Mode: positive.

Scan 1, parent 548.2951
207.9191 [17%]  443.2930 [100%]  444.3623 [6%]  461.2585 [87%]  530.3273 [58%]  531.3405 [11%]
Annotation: Ion formula probably C24H48NNaO9P+. tR 1212 s.

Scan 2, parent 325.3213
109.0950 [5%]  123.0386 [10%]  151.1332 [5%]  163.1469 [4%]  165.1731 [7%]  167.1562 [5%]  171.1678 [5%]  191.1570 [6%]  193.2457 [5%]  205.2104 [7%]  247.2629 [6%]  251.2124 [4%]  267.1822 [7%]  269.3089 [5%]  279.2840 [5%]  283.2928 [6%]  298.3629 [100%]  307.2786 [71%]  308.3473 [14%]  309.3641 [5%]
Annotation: Ion formula probably C20H41N2O+. This scan alone may not settle the call. Much of the strong signal is not assigned to this ion. tR 1236 s.

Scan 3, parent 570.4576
117.0912 [9%][C6H13O2+]  133.0858 [100%][C6H13O3+]  177.1123 [39%][C8H17O4+]  221.1386 [5%][C10H21O5+]  271.2633 [8%][C17H35O2+]  371.2293 [9%]  465.2338 [11%]  483.2453 [27%]  553.4337 [7%]
Annotation: C29H64NO9+; most likely C29H60O9 as [M+NH4]+. No structure assigned. tR 1253 s.
Chance of each structure for C29H60O9 [M+NH4]+: CCCCCCCCCCCCCOCCOCCOCCOCCOCCOCCOCCOCCO, p=0.43; CCCCCCCCCCCC(C)OCCOCCOCCOCCOCCOCCOCCOCCO, p=0.15; CC(C)CCCCCCCCCCOCCOCCOCCOCCOCCOCCOCCOCCO, p=0.05; other, p=0.37

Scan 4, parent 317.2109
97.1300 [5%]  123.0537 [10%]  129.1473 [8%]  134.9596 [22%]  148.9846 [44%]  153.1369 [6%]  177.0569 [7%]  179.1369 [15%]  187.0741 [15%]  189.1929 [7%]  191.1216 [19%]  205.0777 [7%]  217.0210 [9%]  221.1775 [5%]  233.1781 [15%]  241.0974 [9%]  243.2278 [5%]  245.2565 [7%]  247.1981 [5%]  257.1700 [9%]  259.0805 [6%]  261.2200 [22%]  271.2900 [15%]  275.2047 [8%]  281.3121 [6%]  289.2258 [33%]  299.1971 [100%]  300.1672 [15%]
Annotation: C20H29O3+; most likely C20H28O3 as [M+H]+. No structure assigned. tR 1267 s.

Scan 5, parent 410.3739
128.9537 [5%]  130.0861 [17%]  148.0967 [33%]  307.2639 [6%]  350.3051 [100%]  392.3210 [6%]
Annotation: Fragments with one fitting formula: 148.0967 C6H14NO3+, 130.0861 C6H12NO2+. No confident formula. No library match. tR 1267 s.

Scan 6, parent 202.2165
128.9533 [1%]  142.1589 [33%][C9H20N+ (loss of C3H8O)]  184.2062 [2%][C12H26N+ (loss of H2O)]  202.2166 [100%][precursor]
Annotation: C12H28NO+; most likely C12H27NO as [M+H]+. No structure assigned. tR 1280 s.

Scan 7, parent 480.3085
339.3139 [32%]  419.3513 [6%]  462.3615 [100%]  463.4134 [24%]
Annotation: Composition C23H47NO7P+; not identified further. This scan alone may not settle the call. Much of the strong signal is not assigned to this ion. tR 1286 s.

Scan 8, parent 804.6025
111.1168 [4%][C8H15+]  117.0909 [15%][C6H13O2+]  131.0701 [6%][C6H11O3+]  133.0858 [100%][C6H13O3+]  177.1120 [36%][C8H17O4+]  184.0739 [12%][C9H12O4+•]  263.8331 [5%]  345.9024 [5%]  539.1860 [4%]
Annotation: Tentatively CCCCCCCCCCCCCCOCCOCCOCCOCCOCCOCCOCCOCCOCCOCCOCCOCCOCCO or a related isomer (C40H82O14, [M+NH4]+). Class: Organooxygen compounds. tR 1293 s.
Chance of each structure for C40H82O14 [M+NH4]+: CCCCCCCCCCCCCCOCCOCCOCCOCCOCCOCCOCCOCCOCCOCCOCCOCCOCCO, p=0.50; other, p=0.50

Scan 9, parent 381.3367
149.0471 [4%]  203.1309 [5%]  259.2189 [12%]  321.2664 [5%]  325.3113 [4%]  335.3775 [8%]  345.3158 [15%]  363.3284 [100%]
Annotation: Ion formula probably C24H45O3+. tR 1297 s.

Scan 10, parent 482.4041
128.9533 [6%]  133.0858 [100%]  177.1119 [32%]  195.1369 [11%][C12H19O2+]  221.1367 [5%]  271.2637 [10%]  283.1747 [39%][C12H27O7+]  465.3774 [18%][C25H53O7+ (loss of NH3)]
Annotation: C25H56NO7+; most likely C25H52O7 as [M+NH4]+. No structure assigned. tR 1301 s.
Chance of each structure for C25H52O7 [M+NH4]+: CCCCCCCCCCCCCOCCOCCOCCOCCOCCOCCO, p=0.24; CCCCCCCCCCCC(C)OCCOCCOCCOCCOCCOCCO (in silico), p=0.08; other, p=0.68

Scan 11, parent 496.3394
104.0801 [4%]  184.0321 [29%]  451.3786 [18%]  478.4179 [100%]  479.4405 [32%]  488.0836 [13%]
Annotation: Composition C24H51NO7P+; not identified further. This scan alone may not settle the call. Much of the strong signal is not assigned to this ion. tR 1325 s.

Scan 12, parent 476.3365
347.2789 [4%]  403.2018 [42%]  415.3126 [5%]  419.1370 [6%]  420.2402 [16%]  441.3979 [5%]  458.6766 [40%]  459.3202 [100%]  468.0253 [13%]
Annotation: Ion formula probably C28H46NO5+. This scan alone may not settle the call. Much of the strong signal is not assigned to this ion. tR 1342 s.

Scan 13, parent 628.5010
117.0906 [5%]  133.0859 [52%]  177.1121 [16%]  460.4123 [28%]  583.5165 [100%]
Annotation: Ion formula probably C32H70NO10+. tR 1349 s.

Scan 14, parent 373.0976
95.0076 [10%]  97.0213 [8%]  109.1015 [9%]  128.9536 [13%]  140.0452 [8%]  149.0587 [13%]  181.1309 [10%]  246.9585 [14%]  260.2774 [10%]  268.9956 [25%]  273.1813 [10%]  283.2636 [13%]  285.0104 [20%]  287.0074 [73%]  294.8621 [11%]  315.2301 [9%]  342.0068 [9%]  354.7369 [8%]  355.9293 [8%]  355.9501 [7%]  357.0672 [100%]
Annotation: Fragments with one fitting formula: 140.0452 C5H6N3O2+, 109.1015 C8H13+. No confident formula. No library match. tR 1356 s.

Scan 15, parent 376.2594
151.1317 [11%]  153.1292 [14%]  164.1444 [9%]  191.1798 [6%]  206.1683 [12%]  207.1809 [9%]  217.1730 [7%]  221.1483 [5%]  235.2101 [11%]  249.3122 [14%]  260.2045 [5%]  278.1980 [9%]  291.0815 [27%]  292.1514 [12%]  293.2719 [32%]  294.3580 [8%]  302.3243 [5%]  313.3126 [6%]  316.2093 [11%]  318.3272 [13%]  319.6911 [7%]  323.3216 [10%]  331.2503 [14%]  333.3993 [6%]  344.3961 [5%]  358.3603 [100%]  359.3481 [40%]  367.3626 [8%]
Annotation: Ion formula probably C21H34N3O3+. This scan alone may not settle the call. tR 1375 s.

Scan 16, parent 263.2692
132.1383 [100%][C7H18NO+]  245.2264 [7%]
Annotation: Ion formula probably C14H35N2O2+. tR 1376 s.

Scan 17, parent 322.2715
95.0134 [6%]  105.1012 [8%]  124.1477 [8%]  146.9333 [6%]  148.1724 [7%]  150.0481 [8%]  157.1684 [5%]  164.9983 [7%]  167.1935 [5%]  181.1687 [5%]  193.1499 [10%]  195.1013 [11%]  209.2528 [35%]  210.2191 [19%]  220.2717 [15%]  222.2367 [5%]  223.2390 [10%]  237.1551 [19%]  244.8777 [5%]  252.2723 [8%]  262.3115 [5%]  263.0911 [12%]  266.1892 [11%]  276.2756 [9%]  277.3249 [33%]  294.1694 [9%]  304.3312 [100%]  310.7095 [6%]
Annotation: Composition C18H37NNaO2+; not identified further. This ion alone may not settle the call. tR 1383 s.

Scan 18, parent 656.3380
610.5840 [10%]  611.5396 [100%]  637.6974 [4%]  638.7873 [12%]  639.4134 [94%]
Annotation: Ion formula probably C33H54NO8P2+. The selected precursor is its M+2 isotope peak. tR 1397 s.

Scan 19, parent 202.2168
142.1589 [42%][C9H20N+ (loss of C3H8O)]  146.1538 [2%][C8H20NO+ (loss of C4H8)]  184.2059 [3%][C12H26N+ (loss of H2O)]  202.2166 [100%][precursor]
Annotation: C12H28NO+; most likely C12H27NO as [M+H]+. No structure assigned. tR 1404 s.

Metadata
Organism or sample type: Homo sapiens
Mass spectrometer: LTQ Orbitrap Velos
Material: primary lung fibroblasts
Time: 0 h
Treatment: icMERS-CoV infection
Method: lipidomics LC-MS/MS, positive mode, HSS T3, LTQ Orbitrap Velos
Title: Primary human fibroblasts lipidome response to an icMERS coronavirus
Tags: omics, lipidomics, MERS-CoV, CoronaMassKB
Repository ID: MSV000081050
